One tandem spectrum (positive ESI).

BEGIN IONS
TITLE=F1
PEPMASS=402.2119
53.039 35
69.034 70 C4H5O+
79.055 64 C6H7+
81.034 143 C5H5O+
85.029 88 C4H5O2+
95.049 65 C6H7O+
97.029 58 C5H5O2+
105.034 999 C7H5O+
109.029 81 C6H5O2+
123.044 104 C7H7O2+
127.039 52 C6H7O3+
249.075 135
267.086 151
END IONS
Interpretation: Tentative composition C19H32NO8+. (p = 0.80). CE 27.5.

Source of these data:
Species named by the depositors: Prunus persica
Mass spectrometer: Q Exactive
Dataset: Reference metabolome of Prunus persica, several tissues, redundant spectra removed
